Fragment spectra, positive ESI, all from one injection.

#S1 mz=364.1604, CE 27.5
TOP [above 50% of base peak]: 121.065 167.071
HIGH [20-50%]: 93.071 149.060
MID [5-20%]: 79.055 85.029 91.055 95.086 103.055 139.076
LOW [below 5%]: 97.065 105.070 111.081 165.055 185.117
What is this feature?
Peaks explained: 167.071 C9H11O3+, 121.065 C8H9O+. [M+NH4]+ of C15H22O9; a weak lead is aucubin, OCC1=CC(O)C2C=COC(OC3OC(CO)C(O)C(O)C3O)C12 or something close to it. Likely class: Prenol lipids. Estimated probability 0.70.
Possible structures for C15H22O9 [M+NH4]+ (probability): aucubin, OCC1=CC(O)C2C=COC(OC3OC(CO)C(O)C(O)C3O)C12: 0.70; CC12OC1CC1(O)C=COC(OC3OC(CO)C(O)C(O)C3O)C12: 0.04; OCC1=CC(O)C2C=COC(OC3C(O)OC(CO)C(O)C3O)C12: 0.03; not listed: 0.23

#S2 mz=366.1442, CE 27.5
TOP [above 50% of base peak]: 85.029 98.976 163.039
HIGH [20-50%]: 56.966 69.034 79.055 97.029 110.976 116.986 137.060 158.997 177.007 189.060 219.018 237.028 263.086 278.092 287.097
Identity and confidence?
Low-mass fragments fit 97.029 C5H5O2+. No confident formula. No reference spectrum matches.

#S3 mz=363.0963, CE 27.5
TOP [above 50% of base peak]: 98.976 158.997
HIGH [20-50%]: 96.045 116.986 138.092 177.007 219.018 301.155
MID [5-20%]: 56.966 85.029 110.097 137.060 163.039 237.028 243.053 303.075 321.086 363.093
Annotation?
Likely calcium adduct ion: CaC13H23O9+. Estimated probability 0.58.

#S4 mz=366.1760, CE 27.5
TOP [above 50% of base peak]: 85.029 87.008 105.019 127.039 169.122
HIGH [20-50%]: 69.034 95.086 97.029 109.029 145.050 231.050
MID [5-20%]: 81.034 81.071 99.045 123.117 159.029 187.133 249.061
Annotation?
[M+NH4]+ of C15H24O9; a weak lead is CCC=CCCOC1OC(COC(=O)CC(=O)O)C(O)C(O)C1O or something close to it. Estimated probability 0.51.
Possible structures for C15H24O9 [M+NH4]+ (probability): CCC=CCCOC1OC(COC(=O)CC(=O)O)C(O)C(O)C1O: 0.43; not listed: 0.57

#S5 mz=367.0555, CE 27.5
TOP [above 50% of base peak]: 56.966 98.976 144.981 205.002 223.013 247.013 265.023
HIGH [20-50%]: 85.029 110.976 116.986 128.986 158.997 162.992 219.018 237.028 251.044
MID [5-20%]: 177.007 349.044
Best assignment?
Likely calcium adduct ion: CaC11H19O11+. Estimated probability 0.53.

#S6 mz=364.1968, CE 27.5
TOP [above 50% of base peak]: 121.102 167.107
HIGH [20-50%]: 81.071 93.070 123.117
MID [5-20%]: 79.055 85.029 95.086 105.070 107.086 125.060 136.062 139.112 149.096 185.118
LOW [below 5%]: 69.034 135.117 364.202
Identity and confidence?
Fragment formulas: 167.107 C10H15O2+, 121.102 C9H13+, 93.070 C7H9+, 81.071 C6H9+. [M+NH4]+ of C16H26O8; a weak lead is CC(=CCO)CCC=C(C)C(=O)OC1OC(CO)C(O)C(O)C1O or something close to it. Estimated probability 0.57.

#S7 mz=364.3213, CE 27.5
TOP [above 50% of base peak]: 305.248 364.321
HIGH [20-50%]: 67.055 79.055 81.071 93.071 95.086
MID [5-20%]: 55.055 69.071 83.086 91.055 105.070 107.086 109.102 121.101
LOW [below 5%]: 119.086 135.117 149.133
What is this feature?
Neutral losses: C3H9N to 305.248. C23H42NO2+; most likely C23H42NO2 as [M]+. No structure assigned. Likely class: Organonitrogen compounds. Estimated probability 0.85.

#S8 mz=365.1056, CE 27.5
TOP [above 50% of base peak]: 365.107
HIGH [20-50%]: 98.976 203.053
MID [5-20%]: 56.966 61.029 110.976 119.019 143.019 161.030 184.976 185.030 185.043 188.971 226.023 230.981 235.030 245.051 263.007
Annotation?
Neutral losses: C6H10O5 to 203.053, C6H12O6 to 185.043. Fragment formulas: 245.051 C6H13O10+, 235.030 C4H11O11+, 203.053 C6H12NaO6+, 185.043 C6H10NaO5+, 185.030 C4H9O8+, 143.019 C2H7O7+. The ion is C12H22NaO11+.

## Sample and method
Organism listed for the study: Forsythia viridissima
Mass spectrometer: Q Exactive
Study: Reference metabolome of Forsythia viridissima, several tissues, redundant spectra removed
